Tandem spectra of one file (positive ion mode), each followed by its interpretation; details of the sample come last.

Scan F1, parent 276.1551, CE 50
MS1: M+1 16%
56.050;3
70.065;3
84.044;2
84.081;100 = C5H10N+
85.084;4
129.102;6 = C6H13N2O+
What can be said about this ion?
Tentatively lysylglutamic acid, NCCCCC(N)C(=O)NC(CCC(=O)O)C(=O)O or a related isomer (C11H21N3O5, [M+H]+). Class: Carboxylic acids and derivatives. (p = 0.54). Retention 15.3 min.
Structure candidates for C11H21N3O5 [M+H]+, most likely first: lysylglutamic acid, NCCCCC(N)C(=O)NC(CCC(=O)O)C(=O)O: 0.54; gamma-Glutamyllysine, NCCCCC(NC(=O)CCC(N)C(=O)O)C(=O)O: 0.03; not listed: 0.43

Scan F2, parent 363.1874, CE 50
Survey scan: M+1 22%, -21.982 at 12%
50.925;10
84.081;100 = C5H10N+
129.102;49 = C6H13N2O+
205.835;11
Best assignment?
C14H27N4O7+; most likely C14H26N4O7 as [M+H]+. No structure assigned. A better scan would help confirm this. (p = 0.89). Retention 15.2 min.

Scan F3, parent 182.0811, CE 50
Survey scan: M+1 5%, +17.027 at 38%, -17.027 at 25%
91.054;60 = C7H7+ (C2H5NO3 lost)
119.050;43 = C8H7O+ (CH5NO2 lost)
123.045;63 = C7H7O2+ (C2H5NO lost)
128.000;32
136.076;100 = C8H10NO+ (CH2O2 lost)
Which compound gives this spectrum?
Tentatively Tyrosine, NC(Cc1ccc(O)cc1)C(=O)O or a related isomer (C9H11NO3, [M+H]+). (p = 0.53). Retention 15.2 min.
Structure candidates for C9H11NO3 [M+H]+, most likely first: Tyrosine, NC(Cc1ccc(O)cc1)C(=O)O: 0.42; 3-Hydroxyphenylalanine, NC(Cc1cccc(O)c1)C(=O)O: 0.04; o-Tyrosine, NC(Cc1ccccc1O)C(=O)O: 0.03; not listed: 0.51

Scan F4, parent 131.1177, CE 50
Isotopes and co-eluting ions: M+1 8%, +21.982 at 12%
46.029;16 = CH4NO+ (C5H11N lost)
58.029;23 = C2H4NO+ (C4H11N lost)
69.070;39 = C5H9+ (CH6N2O lost)
72.081;16 = C4H10N+ (C2H5NO lost)
84.081;26 = C5H10N+ (CH5NO lost)
85.084;100
86.096;86 = C5H12N+ (CH3NO lost)
103.055;22
114.091;33 = C6H12NO+ (NH3 lost)
131.118;17 = C6H15N2O+ precursor
Best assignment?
Ion formula C6H15N2O+; adduct and structure open. (p = 1.00). Retention 15.2 min.

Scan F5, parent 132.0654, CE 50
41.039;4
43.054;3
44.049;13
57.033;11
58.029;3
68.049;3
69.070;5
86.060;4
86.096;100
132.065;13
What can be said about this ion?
Ion formula C5H10NO3+; adduct and structure open. Some main peaks are unassigned, so the spectrum may be mixed. The spectrum may be mixed. Retention 15.2 min.

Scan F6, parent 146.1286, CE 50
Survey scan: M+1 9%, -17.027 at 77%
56.049;6 = C3H6N+ (C3H10N2O lost)
57.033;4
72.081;4 = C4H10N+ (C2H6N2O lost)
84.081;100 = C5H10N+ (CH6N2O lost)
112.076;3
129.102;10 = C6H13N2O+ (NH3 lost)
146.129;3 = C6H16N3O+ precursor
Best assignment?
[M+H]+ of C6H15N3O; best candidate, uncertain: Lysinamide, NCCCCC(N)C(N)=O. (p = 0.66). Retention 15.2 min.
Structure candidates for C6H15N3O [M+H]+, most likely first: Lysinamide, NCCCCC(N)C(N)=O: 0.66; not listed: 0.34

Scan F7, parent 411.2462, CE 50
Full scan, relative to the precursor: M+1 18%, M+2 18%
63.016;30
70.065;100 = C4H8N+
110.071;41 = C5H8N3+
156.076;41 = C6H10N3O2+
236.797;36
Best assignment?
Tentative composition C17H31N8O4+. (p = 0.56). Retention 15.2 min.
Structure candidates for C17H30N8O4 [M+H]+, most likely first: CC(N)C(=O)NC(CCCNC(=N)N(C)C)C(=O)NC(Cc1cnc[nH]1)C(=O)O (in silico): 0.07; CC(C)C(NC(=O)C(N)Cc1cnc[nH]1)C(=O)NC(CCCN=C(N)N)C(=O)O: 0.03; not listed: 0.90

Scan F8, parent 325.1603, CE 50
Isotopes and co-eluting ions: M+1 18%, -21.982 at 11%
82.065;83 = C5H8N+
84.081;57 = C5H10N+
95.011;46
128.070;100 = C6H10NO2+
148.992;41
238.729;53
310.055;50
Which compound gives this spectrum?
C12H25N2O8+; most likely C12H24N2O8 as [M+H]+. No structure assigned. (p = 0.74). Retention 15.2 min.
Structure candidates for C12H24N2O8 [M+H]+, most likely first: 5-(beta-galactosyloxy)-lysine, NCC(CCC(N)C(=O)O)OC1OC(CO)C(O)C(O)C1O: 0.42; NCC(O)CCC(NC1OC(CO)C(O)C(O)C1O)C(=O)O: 0.07; not listed: 0.51

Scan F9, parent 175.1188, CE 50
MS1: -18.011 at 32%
60.056;38
70.065;100 = C4H8N+
71.069;12
72.081;12 = C4H10N+
76.063;7
84.081;27 = C5H10N+ (CH5N3O2 lost)
112.076;17
116.071;20 = C5H10NO2+ (*CCCC(N)C(=O)O)
Which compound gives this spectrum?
Likely Arginine, NC(N)=NCCCC(N)C(=O)O (C6H14N4O2, [M+H]+). (p = 0.79). Retention 15.2 min.
Structure candidates for C6H14N4O2 [M+H]+, most likely first: Arginine, NC(N)=NCCCC(N)C(=O)O: 0.79; not listed: 0.21

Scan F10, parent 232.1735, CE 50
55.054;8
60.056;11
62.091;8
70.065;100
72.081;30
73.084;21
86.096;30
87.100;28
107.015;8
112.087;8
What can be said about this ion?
Tentatively ValylIsoleucine, CCC(C)C(NC(=O)C(N)C(C)C)C(=O)O or a related isomer (C11H22N2O3, [M+H]+). What was isolated is the M+1 isotope of that ion. (p = 0.51) The spectrum may be mixed. Retention 15.2 min.

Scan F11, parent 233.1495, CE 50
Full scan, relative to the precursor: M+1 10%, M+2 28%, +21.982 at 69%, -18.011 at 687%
56.050;21 = C3H6N+
70.065;22 = C4H8N+
74.060;100 = C3H8NO+
82.091;15
86.096;65 = C5H12N+
132.102;19 = C6H14NO2+
Identity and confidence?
C10H21N2O4+; most likely C10H20N2O4 as [M+H]+. No structure assigned. (p = 0.96). Retention 15.2 min.
Structure candidates for C10H20N2O4 [M+H]+, most likely first: Threonylleucine, CC(C)CC(NC(=O)C(N)C(C)O)C(=O)O: 0.30; Thr-Ile, CCC(C)C(NC(=O)C(N)C(C)O)C(=O)O: 0.10; not listed: 0.60

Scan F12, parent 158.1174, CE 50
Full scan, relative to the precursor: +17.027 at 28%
56.049;25 = C3H6N+
112.076;15 = C6H10NO+ (C2H6O lost)
112.112;100 = C7H14N+ (CH2O2 lost)
138.060;10
158.117;18 = C8H16NO2+ precursor
Best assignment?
C8H16NO2+; most likely C8H15NO2 as [M+H]+. No structure assigned. (p = 0.85). Retention 15.2 min.

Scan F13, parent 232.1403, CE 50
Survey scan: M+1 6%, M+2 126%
60.056;14
70.065;100 = C4H8N+
72.081;32 = C4H10N+
73.084;8
86.096;13 = C5H12N+
87.100;11
112.087;8 = C5H10N3+
173.092;9 = C7H13N2O3+ (CH5N3 lost)
215.114;8 = C8H15N4O3+ (NH3 lost)
232.141;8 = C8H18N5O3+ precursor
What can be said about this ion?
Tentatively Arginylglycine, N=C(N)NCCCC(N)C(=O)NCC(=O)O or a related isomer (C8H17N5O3, [M+H]+). Class: Carboxylic acids and derivatives. (p = 0.63). Retention 15.2 min.
Structure candidates for C8H17N5O3 [M+H]+, most likely first: Arginylglycine, N=C(N)NCCCC(N)C(=O)NCC(=O)O: 0.63; not listed: 0.37

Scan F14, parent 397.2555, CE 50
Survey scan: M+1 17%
83.060;3
84.081;70 = C5H10N+
86.096;7 = C5H12N+
95.060;6 = C5H7N2+
110.071;98 = C5H8N3+
129.102;25 = C6H13N2O+
152.143;3
156.077;100 = C6H10N3O2+
197.165;4 = C11H21N2O+
269.160;8 = C12H21N4O3+
Annotation?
Tentatively CC(C)CC(NC(=O)C(Cc1cnc[nH]1)NC(=O)C(N)CCCCN)C(=O)O or a related isomer (C18H32N6O4, [M+H]+). (p = 0.53). Retention 15.3 min.

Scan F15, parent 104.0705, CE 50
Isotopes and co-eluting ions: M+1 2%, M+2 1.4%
56.049;100 = C3H6N+ (CH4O2 lost)
57.034;7 = C3H5O+ (CH5NO lost)
58.065;9 = C3H8N+ (CH2O2 lost)
61.011;56
74.060;6 = C3H8NO+ (CH2O lost)
86.060;4 = C4H8NO+ (H2O lost)
87.044;6 = C4H7O2+ (NH3 lost)
94.982;3
104.071;8 = C4H10NO2+ precursor
What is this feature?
C4H10NO2+; most likely C4H9NO2 as [M+H]+. No structure assigned. (p = 0.86). Retention 15.3 min.
Structure candidates for C4H9NO2 [M+H]+, most likely first: (3-aminooxetan-3-yl)methanol, NC1(CO)COC1: 0.11; not listed: 0.89

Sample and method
Species: Escherichia coli
Mass spectrometer: Thermo Orbitrap Exploris 240
Time: 4 h
Dose: 4x MIC
Strain: clinical isolate
Material: culture supernatant
Data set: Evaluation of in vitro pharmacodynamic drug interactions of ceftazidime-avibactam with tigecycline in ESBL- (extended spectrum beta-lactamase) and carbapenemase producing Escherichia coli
